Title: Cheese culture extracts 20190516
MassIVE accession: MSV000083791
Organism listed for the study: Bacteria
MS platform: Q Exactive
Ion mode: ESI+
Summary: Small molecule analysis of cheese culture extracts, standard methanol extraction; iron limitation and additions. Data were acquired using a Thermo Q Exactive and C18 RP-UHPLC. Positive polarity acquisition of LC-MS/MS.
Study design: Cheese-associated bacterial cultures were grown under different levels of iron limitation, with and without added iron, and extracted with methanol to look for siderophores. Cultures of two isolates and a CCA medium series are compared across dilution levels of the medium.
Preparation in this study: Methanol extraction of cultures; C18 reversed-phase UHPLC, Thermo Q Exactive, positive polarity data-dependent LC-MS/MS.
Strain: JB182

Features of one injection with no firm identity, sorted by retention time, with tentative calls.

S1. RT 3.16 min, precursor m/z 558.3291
30-100%: 70.0655 [C4H8N+], 360.1924 [C19H26N3O4+], 263.1394 [C14H19N2O3+]
10-30%: 72.0811 [C4H10N+], 126.0551 [C6H8NO2+]
0-10%: 171.1493 [C9H19N2O+], 98.0602 [C5H8NO+], 195.1129 [C10H15N2O2+], 199.1442 [C10H19N2O2+]
Best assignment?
Likely CC(C)C(N)C(=O)NC(C(=O)N1CCCC1C(=O)N1CCCC1C(=O)NC(Cc1ccccc1)C(=O)O)C(C)C or a close isomer (C29H43N5O6, [M+H]+). Class: Polypeptides. (p = 0.78).
Structure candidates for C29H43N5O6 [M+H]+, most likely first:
CC(C)C(N)C(=O)NC(C(=O)N1CCCC1C(=O)N1CCCC1C(=O)NC(Cc1ccccc1)C(=O)O)C(C)C, p=0.78
other, p=0.22

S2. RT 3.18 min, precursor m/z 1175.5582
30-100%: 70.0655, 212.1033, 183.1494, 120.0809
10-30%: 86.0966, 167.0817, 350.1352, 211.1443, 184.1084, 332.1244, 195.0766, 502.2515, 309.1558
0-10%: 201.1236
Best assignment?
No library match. No formula scored well. Fragments with one fitting formula: 167.0817 C8H11N2O2+, 120.0809 C8H10N+, 86.0966 C5H12N+, 70.0655 C4H8N+. Often a marker: 120.0809 (phenylalanine immonium), 86.0966 (leucine or isoleucine immonium), 70.0655 (proline immonium); isomers are possible.

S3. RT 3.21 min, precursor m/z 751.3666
30-100%: 70.0655 [C4H8N+]
10-30%: 263.1394 [C14H19N2O3+], 169.1337 [C9H17N2O+], 72.0811 [C4H10N+], 136.0759 [C8H10NO+], 233.1288 [C13H17N2O2+], 197.1286 [C10H17N2O2+], 261.1237 [C14H17N2O3+], 166.0865 [C9H12NO2+], 326.1713 [C15H24N3O5+]
0-10%: 489.2351 [C24H33N4O7+], 120.0809 [C8H10N+], 181.0974 [C9H13N2O2+], 209.0924 [C10H13N2O3+]
Annotation?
Tentatively CC(C)C(NC(=O)C1CCCN1C(=O)C(N)Cc1ccc(O)cc1)C(=O)NC(CCC(=O)O)C(=O)N1CCCC1C(=O)NC(Cc1ccccc1)C(=O)O or a related isomer (C38H50N6O10, [M+H]+). Class: Carboxylic acids and derivatives. (p = 0.63).
Structure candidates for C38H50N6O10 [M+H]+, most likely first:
CC(C)C(NC(=O)C1CCCN1C(=O)C(N)Cc1ccc(O)cc1)C(=O)NC(CCC(=O)O)C(=O)N1CCCC1C(=O)NC(Cc1ccccc1)C(=O)O, p=0.63
other, p=0.37

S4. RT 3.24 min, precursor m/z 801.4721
30-100%: 201.1235 [C9H17N2O3+], 84.0810 [C5H10N+], 102.0915 [C5H12NO+], 100.0394 [C4H6NO2+]
10-30%: 183.1130 [C9H15N2O2+], 165.1024 [C9H13N2O+], 401.2399, 154.0864 [C8H12NO2+], 166.0864 [C9H12NO2+], 283.1292 [C13H19N2O5+], 138.0915 [C8H12NO+]
0-10%: 168.1020 [C9H14NO2+], 137.1075 [C8H13N2+], 112.0394 [C5H6NO2+]
Annotation?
Ion C36H65N8O12+, likely [M+H]+ of C36H64N8O12; structure open. (p = 0.75).
Structure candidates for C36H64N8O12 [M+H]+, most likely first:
O=C1CCC(=O)N(O)CCCCCNC(=O)CCC(=O)N(O)CCCCCNC(=O)CCC(=O)N(O)CCCCCNC(=O)CCC(=O)N(O)CCCCCN1 (in silico), p=0.16
other, p=0.84

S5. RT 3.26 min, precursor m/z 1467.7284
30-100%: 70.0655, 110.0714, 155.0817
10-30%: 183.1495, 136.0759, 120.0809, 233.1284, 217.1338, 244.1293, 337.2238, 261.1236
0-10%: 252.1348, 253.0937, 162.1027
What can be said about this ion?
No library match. No formula scored well. Fragments with one fitting formula: 162.1027 C9H12N3+, 155.0817 C7H11N2O2+, 136.0759 C8H10NO+, 120.0809 C8H10N+, 110.0714 C5H8N3+, 70.0655 C4H8N+. Often a marker: 136.0759 (tyrosine immonium), 120.0809 (phenylalanine immonium), 110.0714 (histidine immonium); isomers are possible.

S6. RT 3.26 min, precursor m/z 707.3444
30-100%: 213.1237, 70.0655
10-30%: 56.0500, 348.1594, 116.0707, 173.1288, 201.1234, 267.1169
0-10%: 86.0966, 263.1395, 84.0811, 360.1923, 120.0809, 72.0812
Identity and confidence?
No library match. No formula scored well. Fragments with one fitting formula: 173.1288 C8H17N2O2+, 120.0809 C8H10N+, 116.0707 C5H10NO2+, 86.0966 C5H12N+, 84.0811 C5H10N+, 72.0812 C4H10N+, 70.0655 C4H8N+, 56.0500 C3H6N+. Often a marker: 70.0655 (proline immonium); isomers are possible.

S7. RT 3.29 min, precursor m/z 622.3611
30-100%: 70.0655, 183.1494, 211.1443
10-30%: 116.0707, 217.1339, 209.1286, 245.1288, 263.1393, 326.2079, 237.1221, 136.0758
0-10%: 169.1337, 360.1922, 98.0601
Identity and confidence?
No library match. No formula scored well. Fragments with one fitting formula: 169.1337 C9H17N2O+, 136.0758 C8H10NO+, 116.0707 C5H10NO2+, 98.0601 C5H8NO+, 70.0655 C4H8N+. Often a marker: 70.0655 (proline immonium); isomers are possible.

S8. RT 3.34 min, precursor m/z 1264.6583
30-100%: 70.0655 [C4H8N+], 155.0817 [C7H11N2O2+], 183.1494 [C10H19N2O+], 244.1295 [C10H18N3O4+], 337.2238 [C17H29N4O3+]
10-30%: 217.1339 [C13H17N2O+], 252.1345 [C12H18N3O3+], 245.1286 [C14H17N2O2+], 147.0765 [C5H11N2O3+], 240.1710 [C12H22N3O2+]
0-10%: 365.2187, 127.0867 [C6H11N2O+], 120.0809 [C8H10N+], 282.1086 [C12H16N3O5+]
Which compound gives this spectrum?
Best ion formula, uncertain: C60H90N13O17+. (p = 0.65)

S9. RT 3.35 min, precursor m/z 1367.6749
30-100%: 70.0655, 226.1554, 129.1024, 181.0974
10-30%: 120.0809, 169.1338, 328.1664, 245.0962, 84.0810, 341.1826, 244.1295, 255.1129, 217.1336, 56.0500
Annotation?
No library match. No formula scored well. Fragments with one fitting formula: 169.1338 C9H17N2O+, 129.1024 C6H13N2O+, 120.0809 C8H10N+, 84.0810 C5H10N+, 70.0655 C4H8N+, 56.0500 C3H6N+. Often a marker: 120.0809 (phenylalanine immonium), 70.0655 (proline immonium); isomers are possible.

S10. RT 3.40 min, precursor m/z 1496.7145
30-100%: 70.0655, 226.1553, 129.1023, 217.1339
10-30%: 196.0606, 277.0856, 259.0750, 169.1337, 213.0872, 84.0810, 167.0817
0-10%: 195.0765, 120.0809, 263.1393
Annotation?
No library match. No formula scored well. Fragments with one fitting formula: 169.1337 C9H17N2O+, 167.0817 C8H11N2O2+, 129.1023 C6H13N2O+, 120.0809 C8H10N+, 84.0810 C5H10N+, 70.0655 C4H8N+. Often a marker: 70.0655 (proline immonium); isomers are possible.

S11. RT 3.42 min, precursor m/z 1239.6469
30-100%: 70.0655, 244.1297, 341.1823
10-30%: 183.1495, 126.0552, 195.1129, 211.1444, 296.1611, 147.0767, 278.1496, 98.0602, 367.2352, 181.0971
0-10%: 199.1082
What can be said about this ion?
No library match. No formula scored well. Fragments with one fitting formula: 147.0767 C5H11N2O3+, 126.0552 C6H8NO2+, 98.0602 C5H8NO+, 70.0655 C4H8N+. Often a marker: 70.0655 (proline immonium); isomers are possible.

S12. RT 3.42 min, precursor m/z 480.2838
30-100%: 70.0655 [C4H8N+], 155.0817 [C7H11N2O2+], 183.1494 [C10H19N2O+], 337.2239 [C17H29N4O3+]
10-30%: 365.2188 [C18H29N4O4+], 86.0966 [C5H12N+], 252.1347 [C12H18N3O3+], 127.0867 [C6H11N2O+], 240.1708 [C12H22N3O2+]
0-10%: 211.1443 [C11H19N2O2+], 116.0708 [C5H10NO2+], 480.2789 [C23H38N5O6+ precursor], 120.0809 [C8H10N+], 268.1657 [C13H22N3O3+]
What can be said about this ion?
Tentatively CCC(C)C(NC(=O)C1CCCN1C(=O)CNC(=O)C1CCCN1)C(=O)N1CCCC1C(=O)O or a related isomer (C23H37N5O6, [M+H]+). Class: Polypeptides. (p = 0.52).
Structure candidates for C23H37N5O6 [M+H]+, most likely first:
CCC(C)C(NC(=O)C1CCCN1C(=O)CNC(=O)C1CCCN1)C(=O)N1CCCC1C(=O)O, p=0.34
CC(C)CC(NC(=O)C1CCCN1C(=O)CNC(=O)C1CCCN1)C(=O)N1CCCC1C(=O)O (in silico), p=0.03
other, p=0.63

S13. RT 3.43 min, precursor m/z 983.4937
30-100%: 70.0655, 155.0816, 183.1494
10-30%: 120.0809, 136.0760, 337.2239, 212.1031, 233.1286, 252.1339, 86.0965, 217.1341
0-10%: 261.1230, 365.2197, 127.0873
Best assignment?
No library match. No formula scored well. Fragments with one fitting formula: 155.0816 C7H11N2O2+, 136.0760 C8H10NO+, 120.0809 C8H10N+, 86.0965 C5H12N+, 70.0655 C4H8N+. Often a marker: 136.0760 (tyrosine immonium), 120.0809 (phenylalanine immonium), 70.0655 (proline immonium); isomers are possible.

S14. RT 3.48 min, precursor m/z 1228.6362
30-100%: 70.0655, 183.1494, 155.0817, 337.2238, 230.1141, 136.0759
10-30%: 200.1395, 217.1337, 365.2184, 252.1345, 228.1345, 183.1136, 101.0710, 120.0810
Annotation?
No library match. No formula scored well. Fragments with one fitting formula: 155.0817 C7H11N2O2+, 136.0759 C8H10NO+, 120.0810 C8H10N+, 101.0710 C4H9N2O+, 70.0655 C4H8N+. Often a marker: 136.0759 (tyrosine immonium), 70.0655 (proline immonium); isomers are possible.

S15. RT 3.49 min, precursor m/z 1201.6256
30-100%: 70.0655 [C4H8N+], 183.1494 [C10H19N2O+], 155.0816 [C7H11N2O2+], 230.1139 [C9H16N3O4+], 337.2238 [C17H29N4O3+], 136.0758 [C8H10NO+], 217.1338 [C13H17N2O+]
10-30%: 173.1286 [C8H17N2O2+], 252.1345 [C12H18N3O3+], 201.1236 [C9H17N2O3+], 365.2188 [C18H29N4O4+], 245.1287 [C14H17N2O2+], 120.0809 [C8H10N+], 594.3252
What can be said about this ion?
Tentatively CCC(C)C(NC(=O)C1CCCN1C(=O)CNC(=O)C1CCCN1C(=O)C(Cc1ccccc1)NC(=O)C1CCCN1C(=O)C(N)Cc1ccc(O)cc1)C(=O)N1CCCC1C(=O)NC(CC(N)=O)C(=O)NC(CO)C(=O)NC(CC(C)C)C(=O)O or a related isomer (C59H84N12O15, [M+H]+). (p = 0.52)
